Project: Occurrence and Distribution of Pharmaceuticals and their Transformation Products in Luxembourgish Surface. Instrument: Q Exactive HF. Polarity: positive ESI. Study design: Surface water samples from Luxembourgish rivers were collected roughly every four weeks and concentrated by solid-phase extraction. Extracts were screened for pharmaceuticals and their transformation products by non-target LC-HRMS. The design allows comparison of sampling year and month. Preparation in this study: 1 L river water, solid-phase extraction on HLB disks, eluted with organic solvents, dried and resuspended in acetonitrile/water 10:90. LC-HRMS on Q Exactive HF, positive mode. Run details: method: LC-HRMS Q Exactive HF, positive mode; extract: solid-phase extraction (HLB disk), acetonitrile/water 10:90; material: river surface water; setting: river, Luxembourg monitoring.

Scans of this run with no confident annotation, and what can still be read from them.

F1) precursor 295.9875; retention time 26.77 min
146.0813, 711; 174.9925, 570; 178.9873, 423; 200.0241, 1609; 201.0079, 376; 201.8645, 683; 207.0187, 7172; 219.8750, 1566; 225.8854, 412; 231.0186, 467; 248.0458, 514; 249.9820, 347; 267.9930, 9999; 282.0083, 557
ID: Mass differences fit CO to 267.9930. No formula scored well. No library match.

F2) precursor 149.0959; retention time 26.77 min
84.9596, 617; 91.0541, 695 "C7H7+"; 93.0699, 1819 "C7H9+"; 102.9677, 959; 105.0334, 643 "C7H5O+"; 107.0492, 553 "C7H7O+"; 107.0855, 1293 "C8H11+"; 120.9785, 810; 121.0283, 5453; 121.0647, 4656 "C8H9O+"; 121.1011, 1125 "C9H13+"; 131.0490, 1055; 131.0854, 889 "C10H11+"; 149.0959, 9999 "C10H13O+ precursor"
ID: Composition C10H13O+; not identified further.

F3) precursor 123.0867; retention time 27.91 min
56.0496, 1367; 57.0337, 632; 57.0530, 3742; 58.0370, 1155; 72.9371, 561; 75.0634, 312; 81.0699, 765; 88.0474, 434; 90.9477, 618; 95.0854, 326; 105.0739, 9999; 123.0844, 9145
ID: No formula scored well. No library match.

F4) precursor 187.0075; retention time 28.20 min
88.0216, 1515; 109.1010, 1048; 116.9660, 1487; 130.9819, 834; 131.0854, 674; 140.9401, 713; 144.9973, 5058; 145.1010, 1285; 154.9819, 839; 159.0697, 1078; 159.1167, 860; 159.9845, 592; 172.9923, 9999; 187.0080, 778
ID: Mass differences fit C2H2O to 144.9973. No formula scored well. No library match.

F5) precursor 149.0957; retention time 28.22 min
65.0386, 928 "C5H5+"; 91.0542, 739 "C7H7+"; 93.0699, 1429 "C7H9+"; 105.0333, 870 "C7H5O+"; 107.0491, 542 "C7H7O+"; 107.0854, 1223 "C8H11+"; 109.0647, 720 "C7H9O+"; 111.0234, 538; 121.0284, 7425; 121.0648, 5166 "C8H9O+"; 121.1011, 1185 "C9H13+"; 131.0490, 878; 131.0856, 646 "C10H11+"; 149.0959, 9999 "C10H13O+ precursor"
ID: Composition C10H13O+; not identified further.

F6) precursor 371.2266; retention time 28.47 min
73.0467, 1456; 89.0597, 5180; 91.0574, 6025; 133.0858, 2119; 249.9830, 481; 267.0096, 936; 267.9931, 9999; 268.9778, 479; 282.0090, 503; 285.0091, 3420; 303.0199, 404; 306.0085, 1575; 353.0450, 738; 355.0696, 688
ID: Tentative composition C16H35O9+. The call may need more than this one scan. Some main peaks are unassigned, so the spectrum may be mixed.

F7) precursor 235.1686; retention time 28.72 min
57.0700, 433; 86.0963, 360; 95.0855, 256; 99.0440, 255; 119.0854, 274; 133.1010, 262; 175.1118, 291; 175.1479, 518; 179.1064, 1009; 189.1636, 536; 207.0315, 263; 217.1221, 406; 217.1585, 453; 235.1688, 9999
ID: Mass differences fit H2O to 217.1585, CH2O2 to 189.1636, C4H8 to 179.1064, C2H4O2 to 175.1479. Small ions: 133.1010 C10H13+, 119.0854 C9H11+, 95.0855 C7H11+, 86.0963 C5H12N+, 57.0700 C4H9+. Commonly read as 86.0963 (leucine or isoleucine immonium), though other structures fit. No formula scored well. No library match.

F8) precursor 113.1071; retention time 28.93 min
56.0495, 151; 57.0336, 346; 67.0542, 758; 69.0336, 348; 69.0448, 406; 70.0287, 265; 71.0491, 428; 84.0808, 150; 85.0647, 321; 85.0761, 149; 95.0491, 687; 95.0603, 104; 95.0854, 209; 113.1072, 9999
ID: Ion C6H13N2+, likely [M+H]+ of C6H12N2; structure open.

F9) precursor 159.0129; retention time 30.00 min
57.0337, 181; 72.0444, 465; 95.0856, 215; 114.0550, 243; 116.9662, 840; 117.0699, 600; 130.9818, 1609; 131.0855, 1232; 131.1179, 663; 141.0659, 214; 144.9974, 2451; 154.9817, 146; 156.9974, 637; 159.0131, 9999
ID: Mass differences fit C2H4 to 130.9818, C3H6 to 116.9662. Small ions: 57.0337 C3H5O+. No formula scored well. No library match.

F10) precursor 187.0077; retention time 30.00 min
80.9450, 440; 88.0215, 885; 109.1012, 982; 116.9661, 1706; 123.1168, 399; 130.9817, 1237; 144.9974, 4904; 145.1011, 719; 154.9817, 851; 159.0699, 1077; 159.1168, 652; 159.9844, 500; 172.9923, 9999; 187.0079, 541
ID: Mass differences fit C2H2O to 144.9974. No formula scored well. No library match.
